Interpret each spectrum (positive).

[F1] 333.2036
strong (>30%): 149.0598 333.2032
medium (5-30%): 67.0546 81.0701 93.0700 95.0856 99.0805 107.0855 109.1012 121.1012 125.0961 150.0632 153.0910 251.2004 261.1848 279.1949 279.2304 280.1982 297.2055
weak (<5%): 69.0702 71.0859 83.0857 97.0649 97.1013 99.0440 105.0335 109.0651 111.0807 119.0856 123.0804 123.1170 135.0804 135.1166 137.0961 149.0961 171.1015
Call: Tentative composition C20H29O4+. May be an in-source fragment. Estimated probability 0.67. Retention 195 s.
Annotated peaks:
333.2032 C20H29O4+ precursor
279.1949 C17H27O3+ loss of C3H2O
261.1848 C17H25O2+ loss of C3H4O2
251.2004 C16H27O2+ loss of C4H2O2
171.1015 C9H15O3+
153.0910 C9H13O2+
149.0961 C10H13O+
149.0598 C9H9O2+
137.0961 C9H13O+
135.1166 C10H15+
135.0804 C9H11O+
125.0961 C8H13O+
123.1170 C9H15+
123.0804 C8H11O+
121.1012 C9H13+
119.0856 C9H11+
111.0807 C7H11O+
109.1012 C8H13+
109.0651 C7H9O+
107.0855 C8H11+
105.0335 C7H5O+
99.0805 C6H11O+
99.0440 C5H7O2+
97.1013 C7H13+
97.0649 C6H9O+
95.0856 C7H11+
93.0700 C7H9+
83.0857 C6H11+
81.0701 C6H9+
71.0859 C5H11+
69.0702 C5H9+
67.0546 C5H7+

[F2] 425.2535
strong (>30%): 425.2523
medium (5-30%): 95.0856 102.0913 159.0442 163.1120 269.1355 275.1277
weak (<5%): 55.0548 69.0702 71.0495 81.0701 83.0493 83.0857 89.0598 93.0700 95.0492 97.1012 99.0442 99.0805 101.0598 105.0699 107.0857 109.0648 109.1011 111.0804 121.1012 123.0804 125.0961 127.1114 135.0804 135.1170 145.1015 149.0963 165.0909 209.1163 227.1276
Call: Tentative composition C21H38NaO7+. This scan alone may not settle the call. Estimated probability 0.72. Retention 195 s.
Annotated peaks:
425.2523 C21H38NaO7+ precursor
269.1355 C12H22NaO5+
227.1276 C12H19O4+
165.0909 C10H13O2+
163.1120 C11H15O+
159.0442 C10H7O2+
149.0963 C10H13O+
145.1015 C11H13+
135.1170 C10H15+
135.0804 C9H11O+
127.1114 C8H15O+
125.0961 C8H13O+
123.0804 C8H11O+
121.1012 C9H13+
111.0804 C7H11O+
109.1011 C8H13+
109.0648 C7H9O+
107.0857 C8H11+
105.0699 C8H9+
101.0598 C5H9O2+
99.0805 C6H11O+
99.0442 C5H7O2+
97.1012 C7H13+
95.0856 C7H11+
95.0492 C6H7O+
93.0700 C7H9+
89.0598 C4H9O2+
83.0857 C6H11+
83.0493 C5H7O+
81.0701 C6H9+
71.0495 C4H7O+
69.0702 C5H9+
55.0548 C4H7+

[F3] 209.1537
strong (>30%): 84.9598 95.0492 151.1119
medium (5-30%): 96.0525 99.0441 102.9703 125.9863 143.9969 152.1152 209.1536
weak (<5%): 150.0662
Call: Likely formula C13H20O2 ([M+H]+, ion C13H21O2+). Estimated probability 0.82. Retention 196 s.
Annotated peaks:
209.1536 C13H21O2+ precursor
151.1119 C10H15O+ loss of C3H6O
99.0441 C5H7O2+
95.0492 C6H7O+

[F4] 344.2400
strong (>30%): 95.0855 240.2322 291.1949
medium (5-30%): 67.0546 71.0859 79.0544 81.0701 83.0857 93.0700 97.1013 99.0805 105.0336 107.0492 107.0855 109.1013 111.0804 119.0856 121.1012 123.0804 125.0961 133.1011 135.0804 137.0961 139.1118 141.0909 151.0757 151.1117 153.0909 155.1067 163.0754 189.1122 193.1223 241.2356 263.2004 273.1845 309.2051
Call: Tentative composition C18H34NO5+. This scan alone may not settle the call. Estimated probability 0.86. Retention 197 s.
Annotated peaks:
309.2051 C18H29O4+ loss of H2O + NH3
291.1949 C18H27O3+ loss of 2 H2O + NH3
273.1845 C18H25O2+ loss of H9NO3
263.2004 C17H27O2+ loss of CH7NO3
240.2322 C15H30NO+
189.1122 C9H17O4+
163.0754 C10H11O2+
155.1067 C9H15O2+
153.0909 C9H13O2+
151.1117 C10H15O+
151.0757 C9H11O2+
141.0909 C8H13O2+
139.1118 C9H15O+
137.0961 C9H13O+
135.0804 C9H11O+
133.1011 C10H13+
125.0961 C8H13O+
123.0804 C8H11O+
121.1012 C9H13+
119.0856 C9H11+
111.0804 C7H11O+
109.1013 C8H13+
107.0855 C8H11+
107.0492 C7H7O+
105.0336 C7H5O+
99.0805 C6H11O+
97.1013 C7H13+
95.0855 C7H11+
93.0700 C7H9+
83.0857 C6H11+
81.0701 C6H9+
79.0544 C6H7+
71.0859 C5H11+
67.0546 C5H7+

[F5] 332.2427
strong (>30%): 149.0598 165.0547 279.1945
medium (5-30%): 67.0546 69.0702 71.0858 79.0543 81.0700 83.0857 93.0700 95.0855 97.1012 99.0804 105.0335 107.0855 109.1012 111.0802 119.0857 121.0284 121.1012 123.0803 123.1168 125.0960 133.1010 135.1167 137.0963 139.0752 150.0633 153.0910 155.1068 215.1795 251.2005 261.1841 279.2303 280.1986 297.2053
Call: [M+NH4]+ of C17H30O5; a weak lead is 5-oxoheptadecanedioic acid, O=C(O)CCCCCCCCCCCC(=O)CCCC(=O)O or something close to it. Likely class: Fatty Acyls. Estimated probability 0.51. Retention 197 s.
Annotated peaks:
297.2053 C17H29O4+ loss of H2O + NH3
279.1945 C17H27O3+ loss of 2 H2O + NH3
261.1841 C17H25O2+ loss of H9NO3
251.2005 C16H27O2+ loss of CH7NO3
215.1795 C16H23+
165.0547 C9H9O3+
155.1068 C9H15O2+
153.0910 C9H13O2+
149.0598 C9H9O2+
139.0752 C8H11O2+
137.0963 C9H13O+
135.1167 C10H15+
133.1010 C10H13+
125.0960 C8H13O+
123.1168 C9H15+
123.0803 C8H11O+
121.1012 C9H13+
121.0284 C7H5O2+
119.0857 C9H11+
111.0802 C7H11O+
109.1012 C8H13+
107.0855 C8H11+
105.0335 C7H5O+
99.0804 C6H11O+
97.1012 C7H13+
95.0855 C7H11+
93.0700 C7H9+
83.0857 C6H11+
81.0700 C6H9+
79.0543 C6H7+
71.0858 C5H11+
69.0702 C5H9+
67.0546 C5H7+
Ranked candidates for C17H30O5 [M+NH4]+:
9-oxoheptadecanedioic acid, O=C(O)CCCCCCCC(=O)CCCCCCCC(=O)O 30%
5-oxoheptadecanedioic acid, O=C(O)CCCCCCCCCCCC(=O)CCCC(=O)O 4%
6-oxoheptadecanedioic acid, O=C(O)CCCCCCCCCCC(=O)CCCCC(=O)O 3%
something else 63%

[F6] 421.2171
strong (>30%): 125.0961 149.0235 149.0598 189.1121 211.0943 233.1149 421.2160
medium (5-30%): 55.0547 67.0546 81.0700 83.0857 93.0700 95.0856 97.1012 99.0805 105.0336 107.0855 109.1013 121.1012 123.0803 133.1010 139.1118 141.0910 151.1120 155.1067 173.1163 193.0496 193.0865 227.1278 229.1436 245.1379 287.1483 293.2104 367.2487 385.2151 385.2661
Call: Small ions: 133.1010 C10H13+, 121.1012 C9H13+, 109.1013 C8H13+, 107.0855 C8H11+, 97.1012 C7H13+, 95.0856 C7H11+, 93.0700 C7H9+, 83.0857 C6H11+, 81.0700 C6H9+, 67.0546 C5H7+, 55.0547 C4H7+. No formula scored well. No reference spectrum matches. Retention 197 s.

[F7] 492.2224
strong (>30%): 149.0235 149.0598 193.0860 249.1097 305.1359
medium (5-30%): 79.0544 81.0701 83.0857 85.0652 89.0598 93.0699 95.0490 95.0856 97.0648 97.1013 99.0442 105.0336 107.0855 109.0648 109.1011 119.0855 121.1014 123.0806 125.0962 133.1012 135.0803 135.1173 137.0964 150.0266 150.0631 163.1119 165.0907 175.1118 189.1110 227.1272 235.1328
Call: Likely formula C25H30O9 ([M+NH4]+, ion C25H34NO9+). This scan alone may not settle the call. Estimated probability 0.76. Retention 197 s.
Annotated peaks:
305.1359 C17H21O5+
235.1328 C14H19O3+
227.1272 C12H19O4+
193.0860 C11H13O3+
189.1110 C9H17O4+
175.1118 C12H15O+
165.0907 C10H13O2+
163.1119 C11H15O+
149.0598 C9H9O2+
149.0235 C8H5O3+
137.0964 C9H13O+
135.1173 C10H15+
135.0803 C9H11O+
133.1012 C10H13+
125.0962 C8H13O+
123.0806 C8H11O+
121.1014 C9H13+
119.0855 C9H11+
109.1011 C8H13+
109.0648 C7H9O+
107.0855 C8H11+
105.0336 C7H5O+
99.0442 C5H7O2+
97.1013 C7H13+
97.0648 C6H9O+
95.0856 C7H11+
95.0490 C6H7O+
93.0699 C7H9+
89.0598 C4H9O2+
85.0652 C5H9O+
83.0857 C6H11+
81.0701 C6H9+
79.0544 C6H7+

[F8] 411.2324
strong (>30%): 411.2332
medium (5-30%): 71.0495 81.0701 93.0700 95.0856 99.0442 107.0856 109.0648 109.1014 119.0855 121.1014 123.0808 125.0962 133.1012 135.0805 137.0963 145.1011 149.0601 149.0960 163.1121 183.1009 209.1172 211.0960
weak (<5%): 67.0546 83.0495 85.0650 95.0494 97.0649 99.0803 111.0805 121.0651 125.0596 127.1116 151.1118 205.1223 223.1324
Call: Tentative composition C21H35N2O4S+. This ion alone may not settle the call. Estimated probability 0.61. Retention 198 s.
Annotated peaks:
411.2332 C21H35N2O4S+ precursor
223.1324 C13H19O3+
211.0960 C11H15O4+
209.1172 C12H17O3+
205.1223 C13H17O2+
183.1009 C10H15O3+
163.1121 C11H15O+
151.1118 C10H15O+
149.0960 C10H13O+
149.0601 C9H9O2+
145.1011 C11H13+
137.0963 C9H13O+
135.0805 C9H11O+
133.1012 C10H13+
127.1116 C8H15O+
125.0962 C8H13O+
125.0596 C7H9O2+
123.0808 C8H11O+
121.1014 C9H13+
121.0651 C8H9O+
119.0855 C9H11+
111.0805 C7H11O+
109.1014 C8H13+
109.0648 C7H9O+
107.0856 C8H11+
99.0803 C6H11O+
99.0442 C5H7O2+
97.0649 C6H9O+
95.0856 C7H11+
95.0494 C6H7O+
93.0700 C7H9+
85.0650 C5H9O+
83.0495 C5H7O+
81.0701 C6H9+
71.0495 C4H7O+
67.0546 C5H7+

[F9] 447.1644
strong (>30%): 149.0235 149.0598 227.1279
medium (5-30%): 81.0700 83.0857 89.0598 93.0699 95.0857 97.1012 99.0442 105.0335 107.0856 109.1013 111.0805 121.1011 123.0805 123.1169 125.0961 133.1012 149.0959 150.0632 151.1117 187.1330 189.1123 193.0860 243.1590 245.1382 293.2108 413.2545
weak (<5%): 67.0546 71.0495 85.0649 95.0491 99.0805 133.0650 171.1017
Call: Tentative composition C23H27O9+. Estimated probability 0.60. Retention 198 s.
Annotated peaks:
245.1382 C12H21O5+
227.1279 C12H19O4+
193.0860 C11H13O3+
189.1123 C9H17O4+
187.1330 C10H19O3+
171.1017 C9H15O3+
151.1117 C10H15O+
149.0959 C10H13O+
149.0598 C9H9O2+
149.0235 C8H5O3+
133.1012 C10H13+
133.0650 C9H9O+
125.0961 C8H13O+
123.1169 C9H15+
123.0805 C8H11O+
121.1011 C9H13+
111.0805 C7H11O+
109.1013 C8H13+
107.0856 C8H11+
105.0335 C7H5O+
99.0805 C6H11O+
99.0442 C5H7O2+
97.1012 C7H13+
95.0857 C7H11+
95.0491 C6H7O+
93.0699 C7H9+
89.0598 C4H9O2+
85.0649 C5H9O+
83.0857 C6H11+
81.0700 C6H9+
71.0495 C4H7O+
67.0546 C5H7+

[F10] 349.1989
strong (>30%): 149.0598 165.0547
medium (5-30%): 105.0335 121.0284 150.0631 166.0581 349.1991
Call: Tentative composition C20H29O5+. This scan alone may not settle the call. Estimated probability 0.77. Retention 198 s.
Annotated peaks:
349.1991 C20H29O5+ precursor
165.0547 C9H9O3+
149.0598 C9H9O2+
121.0284 C7H5O2+
105.0335 C7H5O+

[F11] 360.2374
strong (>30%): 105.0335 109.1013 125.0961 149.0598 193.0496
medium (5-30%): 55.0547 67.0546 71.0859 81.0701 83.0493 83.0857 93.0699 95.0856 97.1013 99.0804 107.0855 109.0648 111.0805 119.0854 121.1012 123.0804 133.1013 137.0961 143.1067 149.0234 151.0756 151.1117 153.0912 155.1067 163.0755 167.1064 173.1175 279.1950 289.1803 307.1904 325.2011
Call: Likely formula C18H30O6 ([M+NH4]+, ion C18H34NO6+). Estimated probability 0.80. Retention 198 s.
Annotated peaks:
325.2011 C18H29O5+ loss of H2O + NH3
307.1904 C18H27O4+ loss of 2 H2O + NH3
289.1803 C18H25O3+ loss of H9NO3
279.1950 C17H27O3+ loss of CH7NO3
193.0496 C10H9O4+
173.1175 C9H17O3+
167.1064 C10H15O2+
163.0755 C10H11O2+
155.1067 C9H15O2+
153.0912 C9H13O2+
151.1117 C10H15O+
151.0756 C9H11O2+
149.0598 C9H9O2+
149.0234 C8H5O3+
143.1067 C8H15O2+
137.0961 C9H13O+
133.1013 C10H13+
125.0961 C8H13O+
123.0804 C8H11O+
121.1012 C9H13+
119.0854 C9H11+
111.0805 C7H11O+
109.1013 C8H13+
109.0648 C7H9O+
107.0855 C8H11+
105.0335 C7H5O+
99.0804 C6H11O+
97.1013 C7H13+
95.0856 C7H11+
93.0699 C7H9+
83.0857 C6H11+
83.0493 C5H7O+
81.0701 C6H9+
71.0859 C5H11+
67.0546 C5H7+
55.0547 C4H7+

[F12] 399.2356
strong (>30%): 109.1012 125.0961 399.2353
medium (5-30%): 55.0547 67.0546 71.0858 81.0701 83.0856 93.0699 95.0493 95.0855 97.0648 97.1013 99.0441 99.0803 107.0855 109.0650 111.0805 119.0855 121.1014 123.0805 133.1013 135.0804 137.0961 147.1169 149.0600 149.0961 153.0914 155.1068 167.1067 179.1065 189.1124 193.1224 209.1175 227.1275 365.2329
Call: Tentative composition C21H35O7+. This scan alone may not settle the call. Estimated probability 0.77. Retention 198 s.
Annotated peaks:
399.2353 C21H35O7+ precursor
227.1275 C12H19O4+
209.1175 C12H17O3+
193.1224 C12H17O2+
189.1124 C9H17O4+
179.1065 C11H15O2+
167.1067 C10H15O2+
155.1068 C9H15O2+
153.0914 C9H13O2+
149.0961 C10H13O+
149.0600 C9H9O2+
147.1169 C11H15+
137.0961 C9H13O+
135.0804 C9H11O+
133.1013 C10H13+
125.0961 C8H13O+
123.0805 C8H11O+
121.1014 C9H13+
119.0855 C9H11+
111.0805 C7H11O+
109.1012 C8H13+
109.0650 C7H9O+
107.0855 C8H11+
99.0803 C6H11O+
99.0441 C5H7O2+
97.1013 C7H13+
97.0648 C6H9O+
95.0855 C7H11+
95.0493 C6H7O+
93.0699 C7H9+
83.0856 C6H11+
81.0701 C6H9+
71.0858 C5H11+
67.0546 C5H7+
55.0547 C4H7+

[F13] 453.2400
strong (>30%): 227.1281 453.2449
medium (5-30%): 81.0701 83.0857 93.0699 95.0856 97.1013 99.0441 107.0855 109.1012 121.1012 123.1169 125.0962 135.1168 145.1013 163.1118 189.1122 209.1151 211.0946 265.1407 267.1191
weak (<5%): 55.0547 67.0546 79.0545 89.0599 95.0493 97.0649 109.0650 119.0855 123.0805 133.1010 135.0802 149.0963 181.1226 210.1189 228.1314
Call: Small ions: 145.1013 C11H13+, 135.1168 C10H15+, 133.1010 C10H13+, 123.1169 C9H15+, 121.1012 C9H13+, 119.0855 C9H11+, 109.1012 C8H13+, 107.0855 C8H11+, 97.1013 C7H13+, 95.0856 C7H11+, 93.0699 C7H9+, 89.0599 C4H9O2+, 83.0857 C6H11+, 81.0701 C6H9+, 79.0545 C6H7+, 67.0546 C5H7+, 55.0547 C4H7+. No formula scored well. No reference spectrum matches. Retention 199 s.

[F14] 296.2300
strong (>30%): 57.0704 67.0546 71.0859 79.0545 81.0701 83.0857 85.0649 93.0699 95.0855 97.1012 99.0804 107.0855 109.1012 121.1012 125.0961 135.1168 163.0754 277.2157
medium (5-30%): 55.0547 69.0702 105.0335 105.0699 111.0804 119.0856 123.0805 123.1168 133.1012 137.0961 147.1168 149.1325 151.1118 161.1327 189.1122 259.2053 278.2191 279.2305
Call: Likely formula C18H30O3 ([M+H]+, ion C18H31O3+). The selected precursor is its M+1 isotope peak. Estimated probability 0.81. Retention 199 s.

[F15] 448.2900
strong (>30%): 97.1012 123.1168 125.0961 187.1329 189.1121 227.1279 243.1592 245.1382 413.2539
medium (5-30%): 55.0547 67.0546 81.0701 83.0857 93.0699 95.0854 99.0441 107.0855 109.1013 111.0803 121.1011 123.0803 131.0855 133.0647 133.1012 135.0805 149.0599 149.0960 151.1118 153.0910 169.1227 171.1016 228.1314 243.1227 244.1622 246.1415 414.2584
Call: Tentative composition C22H42NO8+. Retention 199 s.
Annotated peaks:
413.2539 C22H37O7+ loss of H2O + NH3
245.1382 C12H21O5+
243.1592 C13H23O4+
243.1227 C12H19O5+
227.1279 C12H19O4+
189.1121 C9H17O4+
187.1329 C10H19O3+
171.1016 C9H15O3+
169.1227 C10H17O2+
153.0910 C9H13O2+
151.1118 C10H15O+
149.0960 C10H13O+
149.0599 C9H9O2+
135.0805 C9H11O+
133.1012 C10H13+
133.0647 C9H9O+
131.0855 C10H11+
125.0961 C8H13O+
123.1168 C9H15+
123.0803 C8H11O+
121.1011 C9H13+
111.0803 C7H11O+
109.1013 C8H13+
107.0855 C8H11+
99.0441 C5H7O2+
97.1012 C7H13+
95.0854 C7H11+
93.0699 C7H9+
83.0857 C6H11+
81.0701 C6H9+
67.0546 C5H7+
55.0547 C4H7+

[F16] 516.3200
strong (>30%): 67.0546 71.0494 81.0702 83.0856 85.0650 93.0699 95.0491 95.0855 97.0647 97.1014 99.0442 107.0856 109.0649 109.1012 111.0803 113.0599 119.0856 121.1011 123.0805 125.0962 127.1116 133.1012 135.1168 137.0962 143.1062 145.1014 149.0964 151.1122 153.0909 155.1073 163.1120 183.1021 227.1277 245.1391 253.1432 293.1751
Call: Tentative composition C26H46NO9+. Estimated probability 0.51. Retention 199 s.
Annotated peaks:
293.1751 C17H25O4+
253.1432 C14H21O4+
245.1391 C12H21O5+
227.1277 C12H19O4+
183.1021 C10H15O3+
163.1120 C11H15O+
155.1073 C9H15O2+
153.0909 C9H13O2+
151.1122 C10H15O+
149.0964 C10H13O+
145.1014 C11H13+
143.1062 C8H15O2+
137.0962 C9H13O+
135.1168 C10H15+
133.1012 C10H13+
127.1116 C8H15O+
125.0962 C8H13O+
123.0805 C8H11O+
121.1011 C9H13+
119.0856 C9H11+
113.0599 C6H9O2+
111.0803 C7H11O+
109.1012 C8H13+
109.0649 C7H9O+
107.0856 C8H11+
99.0442 C5H7O2+
97.1014 C7H13+
97.0647 C6H9O+
95.0855 C7H11+
95.0491 C6H7O+
93.0699 C7H9+
85.0650 C5H9O+
83.0856 C6H11+
81.0702 C6H9+
71.0494 C4H7O+
67.0546 C5H7+
Ranked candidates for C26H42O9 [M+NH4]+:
Pseudomonic acid D, CC(=CC(=O)OCCCCC=CCCC(=O)O)CC1OCC(CC2OC2C(C)C(C)O)C(O)C1O 43%
something else 57%

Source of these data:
Source: Homo sapiens
Acquired on: Q Exactive
Sample: extract: ethanol-water (9:1); material: oral cavity swab; method: C18 reverse phase, positive ESI, Q Exactive; time: day 3
